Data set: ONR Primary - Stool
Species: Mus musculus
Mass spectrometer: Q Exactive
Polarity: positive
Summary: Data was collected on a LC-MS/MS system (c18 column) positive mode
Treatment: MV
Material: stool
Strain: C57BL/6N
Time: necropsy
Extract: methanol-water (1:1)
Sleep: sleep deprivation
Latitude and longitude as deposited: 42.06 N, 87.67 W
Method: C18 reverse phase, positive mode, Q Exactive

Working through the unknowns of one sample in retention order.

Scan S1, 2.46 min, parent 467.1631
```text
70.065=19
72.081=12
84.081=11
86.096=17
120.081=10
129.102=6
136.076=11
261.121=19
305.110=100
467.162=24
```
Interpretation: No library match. Formula: undetermined. Losses from the precursor: C6H10O5 to 305.110. Low-mass fragments fit 136.076 C8H10NO+, 120.081 C8H10N+, 86.096 C5H12N+, 84.081 C5H10N+, 72.081 C4H10N+, 70.065 C4H8N+. Possible markers: 86.096 (leucine or isoleucine immonium), 70.065 (proline immonium).

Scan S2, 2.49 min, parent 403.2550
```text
70.065=32 (C4H8N+)
72.081=17 (C4H10N+)
84.045=13 (C4H6NO+)
84.081=21 (C5H10N+)
86.096=100 (C5H12N+)
129.103=17 (C6H13N2O+)
143.118=18 (C7H15N2O+)
173.128=49 (C8H17N2O2+)
201.123=25 (C9H17N2O3+)
203.139=12 (C9H19N2O3+)
```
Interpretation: Likely formula C18H34N4O6 ([M+H]+, ion C18H35N4O6+). (p = 0.77)

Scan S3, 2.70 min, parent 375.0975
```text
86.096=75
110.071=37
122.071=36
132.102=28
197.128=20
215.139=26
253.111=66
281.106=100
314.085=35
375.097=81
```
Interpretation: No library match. Formula: undetermined. Low-mass fragments fit 132.102 C6H14NO2+, 122.071 C6H8N3+, 110.071 C5H8N3+, 86.096 C5H12N+. Possible markers: 110.071 (histidine immonium), 86.096 (leucine or isoleucine immonium).

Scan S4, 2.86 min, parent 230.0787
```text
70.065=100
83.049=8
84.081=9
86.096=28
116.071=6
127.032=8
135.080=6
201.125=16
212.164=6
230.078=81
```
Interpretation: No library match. Formula: undetermined. Low-mass fragments fit 135.080 C9H11O+, 116.071 C5H10NO2+, 86.096 C5H12N+, 84.081 C5H10N+, 83.049 C5H7O+, 70.065 C4H8N+. Possible markers: 86.096 (leucine or isoleucine immonium), 70.065 (proline immonium).

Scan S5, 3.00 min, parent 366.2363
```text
70.065=20 (C4H8N+)
84.081=17 (C5H10N+)
86.096=15 (C5H12N+)
110.071=19 (C5H8N3+)
138.055=18 (C7H8NO2+)
154.084=11 (C6H13NNaO2+)
156.077=26 (C6H10N3O2+)
207.112=7
253.152=55 (C11H22N2NaO3+)
366.235=100 (C17H33N3NaO4+ precursor)
```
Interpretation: Ion formula probably C17H33N3NaO4+. (p = 0.75)

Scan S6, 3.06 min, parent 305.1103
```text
70.066=9 (C4H8N+)
81.070=11 (C6H9+)
84.081=13 (C5H10N+)
93.070=9 (C7H9+)
161.097=8 (C11H13O+)
180.102=22 (C10H14NO2+)
261.121=42 (C12H18N2NaO3+ (CO2 lost))
287.137=8
287.166=13
305.109=100 (C13H18N2NaO5+ precursor)
```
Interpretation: Ion formula probably C13H18N2NaO5+. (p = 0.77)

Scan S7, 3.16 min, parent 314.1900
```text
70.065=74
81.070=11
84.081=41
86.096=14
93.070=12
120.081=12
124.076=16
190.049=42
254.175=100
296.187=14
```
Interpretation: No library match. Formula: undetermined. Low-mass fragments fit 124.076 C7H10NO+, 120.081 C8H10N+, 93.070 C7H9+, 86.096 C5H12N+, 84.081 C5H10N+, 81.070 C6H9+, 70.065 C4H8N+. Possible markers: 84.081 (lysine or pipecolate immonium), 70.065 (proline immonium).

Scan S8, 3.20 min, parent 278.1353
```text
70.065=11 (C4H8N+)
81.070=7 (C6H9+)
84.081=18 (C5H10N+)
86.096=48 (C5H12N+)
91.054=7 (C7H7+)
101.059=7 (C5H9O2+)
178.123=11 (C11H16NO+)
194.078=18 (C8H13NNaO3+ (C5H8O lost))
260.125=100 (C13H19NNaO3+ (H2O lost))
278.137=92 (C13H21NNaO4+ precursor)
```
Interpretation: Likely formula C13H21NO4 ([M+Na]+, ion C13H21NNaO4+). (p = 0.80)

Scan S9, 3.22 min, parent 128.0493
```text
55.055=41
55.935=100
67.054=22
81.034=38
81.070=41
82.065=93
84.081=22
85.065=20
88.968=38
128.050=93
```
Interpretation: Ion formula C9H6N+; adduct and structure open. Another ion of the same compound would help confirm this.

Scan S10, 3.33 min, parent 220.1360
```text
81.070=54 (C6H9+)
105.070=72 (C8H9+)
107.086=51 (C8H11+)
119.086=62 (C9H11+)
125.096=58 (C8H13O+ (C2H9NOS lost))
131.086=66
135.081=63
159.117=100
161.133=80
177.128=51
```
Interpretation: Ion formula probably C10H22NO2S+. This spectrum alone may not be enough to confirm it. (p = 0.68)

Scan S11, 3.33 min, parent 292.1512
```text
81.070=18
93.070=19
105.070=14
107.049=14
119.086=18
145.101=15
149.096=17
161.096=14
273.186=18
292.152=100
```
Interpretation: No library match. Formula: undetermined. Low-mass fragments fit 149.096 C10H13O+, 119.086 C9H11+, 107.049 C7H7O+, 105.070 C8H9+, 93.070 C7H9+, 81.070 C6H9+.

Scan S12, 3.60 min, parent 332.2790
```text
67.055=9 (C5H7+)
70.066=9 (C4H8N+)
81.070=21 (C6H9+)
95.085=16 (C7H11+)
109.101=9 (C8H13+)
121.101=9 (C9H13+)
236.126=34
296.257=33 (C18H34NO2+ (2 H2O lost))
314.268=100 (C18H36NO3+ (H2O lost))
332.278=76 (C18H38NO4+ precursor)
```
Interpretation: Ion formula probably C18H38NO4+. (p = 0.89)

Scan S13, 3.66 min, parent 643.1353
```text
68.027=5
70.065=28 (C4H8N+)
80.025=5 (C3H2N3+)
86.097=15 (C5H12N+)
199.108=7
203.821=7
333.061=100
334.065=7
363.813=8
563.675=7
```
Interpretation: [2M+Na]+ of C12H14N4O4S, probably Sulfadimethoxine, COc1cc(NS(=O)(=O)c2ccc(N)cc2)nc(OC)n1. Likely class: Benzene and substituted derivatives. Another ion of the same compound would help confirm this. (p = 0.74)

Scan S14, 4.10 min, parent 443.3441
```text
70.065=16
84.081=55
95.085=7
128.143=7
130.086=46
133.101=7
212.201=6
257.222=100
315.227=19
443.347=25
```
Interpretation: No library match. Formula: undetermined. Low-mass fragments fit 133.101 C10H13+, 130.086 C6H12NO2+, 128.143 C8H18N+, 95.085 C7H11+, 84.081 C5H10N+, 70.065 C4H8N+. Possible markers: 84.081 (lysine or pipecolate immonium), 70.065 (proline immonium).

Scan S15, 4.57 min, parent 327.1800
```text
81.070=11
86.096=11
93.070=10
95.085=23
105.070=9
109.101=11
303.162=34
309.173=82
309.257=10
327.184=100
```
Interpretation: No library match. Formula: undetermined. Low-mass fragments fit 109.101 C8H13+, 105.070 C8H9+, 95.085 C7H11+, 93.070 C7H9+, 86.096 C5H12N+, 81.070 C6H9+.

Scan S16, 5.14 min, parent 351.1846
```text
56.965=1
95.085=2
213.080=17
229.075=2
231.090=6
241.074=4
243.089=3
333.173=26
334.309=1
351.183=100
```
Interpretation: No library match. Tentative formulas, best first: C17H27N4O2S+ (61% of fragment height). Low-mass fragments fit 95.085 C7H11+.

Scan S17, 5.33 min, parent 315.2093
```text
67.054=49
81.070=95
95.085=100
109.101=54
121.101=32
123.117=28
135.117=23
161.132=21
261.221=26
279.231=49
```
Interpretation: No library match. Tentative formulas, best first: C16H31N2O2S+ (85% of fragment height); C24H27+ (85% of fragment height). Low-mass fragments fit 161.132 C12H17+, 135.117 C10H15+, 123.117 C9H15+, 121.101 C9H13+, 109.101 C8H13+, 95.085 C7H11+, 81.070 C6H9+, 67.054 C5H7+.

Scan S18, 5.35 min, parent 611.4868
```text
67.055=54 (C5H7+)
81.070=97 (C6H9+)
93.070=26 (C7H9+)
95.085=100 (C7H11+)
109.101=72 (C8H13+)
121.101=34 (C9H13+)
123.117=30 (C9H15+)
135.117=23 (C10H15+)
261.221=37 (C18H29O+)
279.231=91 (C18H31O2+)
```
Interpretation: Ion formula probably C36H67O7+. (p = 0.77).
Ranked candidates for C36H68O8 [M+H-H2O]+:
  7% CCCCCC=CCC(O)C(O)CCCCCCCC(=O)OC(CCCCCCCC(=O)O)C(O)CCCCCCCCO (in silico)
  6% CCCCCC=CCC(O)C(O)CCCCCCCC(=O)OC(CCCCCCCC(=O)O)C(O)CC(O)CCCCCC (in silico)
  87% other

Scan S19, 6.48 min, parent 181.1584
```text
69.070=27 (C5H9+)
81.070=34 (C6H9+)
83.086=27 (C6H11+ (C6H10O lost))
107.085=25 (C8H11+ (C4H10O lost))
116.972=100
121.101=25 (C9H13+ (C3H8O lost))
139.988=29
140.068=53
163.148=38 (C12H19+ (H2O lost))
181.159=47 (C12H21O+ precursor)
```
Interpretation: Ion formula C12H21O+; adduct and structure open. (p = 1.00)

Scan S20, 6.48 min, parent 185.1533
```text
69.070=84 (C5H9+)
81.070=38 (C6H9+)
83.086=97 (C6H11+)
84.960=51
93.070=46 (C7H9+ (C4H12O2 lost))
107.086=40 (C8H11+ (C3H10O2 lost))
120.965=43
143.086=37
149.132=100 (C11H17+ (2 H2O lost))
157.101=42
```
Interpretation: Likely delta-Undecalactone, CCCCCCC1CCCC(=O)O1 or a close isomer (C11H20O2, [M+H]+). (p = 0.76).
Ranked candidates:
  30% delta-Undecalactone, CCCCCCC1CCCC(=O)O1 as [M+H]+
  6% 11-hydroxyundecanoic acid, O=C(O)CCCCCCCCCCO as [M+H-H2O]+
  4% CCCCCCC1(C)CCC(=O)O1 as [M+H]+
  60% other

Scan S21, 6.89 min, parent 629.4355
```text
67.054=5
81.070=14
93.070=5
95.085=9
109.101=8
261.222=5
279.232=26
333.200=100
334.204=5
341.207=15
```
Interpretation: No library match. Tentative formulas, best first: C33H61N2O9+ (77% of fragment height). Low-mass fragments fit 109.101 C8H13+, 95.085 C7H11+, 81.070 C6H9+.

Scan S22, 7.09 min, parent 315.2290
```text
93.070=5 (C7H9+)
95.086=13 (C7H11+)
107.086=6 (C8H11+)
109.101=13 (C8H13+)
121.101=5 (C9H13+)
187.148=10 (C14H19+)
203.180=13 (C15H23+)
243.210=11 (C18H27+ (CH5NaO2 lost))
297.257=21
315.230=100 (C19H32NaO2+ precursor)
```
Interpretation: Ion formula probably C19H32NaO2+. May be an in-source fragment. (p = 0.80)

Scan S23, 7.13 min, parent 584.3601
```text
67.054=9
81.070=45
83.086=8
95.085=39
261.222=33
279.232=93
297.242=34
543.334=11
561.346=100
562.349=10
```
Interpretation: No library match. Formula: undetermined. Low-mass fragments fit 95.085 C7H11+, 83.086 C6H11+, 81.070 C6H9+, 67.054 C5H7+.

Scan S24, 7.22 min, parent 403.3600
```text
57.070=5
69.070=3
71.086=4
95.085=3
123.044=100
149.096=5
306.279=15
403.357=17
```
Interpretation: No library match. Tentative formulas, best first: C24H51O2S+ (86% of fragment height). Low-mass fragments fit 123.044 C7H7O2+.

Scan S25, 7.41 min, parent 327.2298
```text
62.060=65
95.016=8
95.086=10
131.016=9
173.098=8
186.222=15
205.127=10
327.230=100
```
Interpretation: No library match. Formula: undetermined. Low-mass fragments fit 95.086 C7H11+, 62.060 C2H8NO+.

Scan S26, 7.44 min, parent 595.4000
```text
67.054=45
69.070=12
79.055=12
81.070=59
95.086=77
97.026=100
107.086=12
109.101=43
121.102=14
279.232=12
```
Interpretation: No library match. Formula: undetermined. Low-mass fragments fit 121.102 C9H13+, 109.101 C8H13+, 107.086 C8H11+, 95.086 C7H11+, 81.070 C6H9+, 79.055 C6H7+, 69.070 C5H9+, 67.054 C5H7+.

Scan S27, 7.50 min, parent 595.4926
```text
67.055=49 (C5H7+)
69.070=24 (C5H9+)
81.070=100 (C6H9+)
83.086=34 (C6H11+)
93.070=24 (C7H9+)
95.085=93 (C7H11+)
109.101=61 (C8H13+)
121.101=41 (C9H13+)
135.117=27 (C10H15+)
161.133=33 (C12H17+)
```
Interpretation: Ion formula probably C36H67O6+.

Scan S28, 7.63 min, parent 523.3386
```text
67.055=3
69.070=3
81.070=5 (C6H9+)
95.086=3
98.984=48 (H4O4P+)
109.101=4
155.010=100 (C3H8O5P+)
173.022=15 (C3H10O6P+)
229.048=12 (C6H14O7P+)
241.298=3
```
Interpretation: Likely formula C26H51O8P ([M+H]+, ion C26H52O8P+). Likely class: Glycerophospholipids. (p = 0.74)

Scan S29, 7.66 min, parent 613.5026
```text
67.055=42 (C5H7+)
69.070=22 (C5H9+)
81.070=59 (C6H9+)
93.070=22 (C7H9+)
95.085=56 (C7H11+)
109.101=37 (C8H13+)
121.101=34 (C9H13+)
135.117=34 (C10H15+)
279.232=100 (C18H31O2+)
297.242=32 (C18H33O3+)
```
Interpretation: Ion formula probably C36H69O7+. (p = 0.69)

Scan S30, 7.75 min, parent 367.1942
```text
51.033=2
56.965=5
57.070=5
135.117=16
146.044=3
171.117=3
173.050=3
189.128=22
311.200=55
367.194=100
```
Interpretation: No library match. Formula: undetermined. Low-mass fragments fit 171.117 C13H15+, 135.117 C10H15+, 57.070 C4H9+.
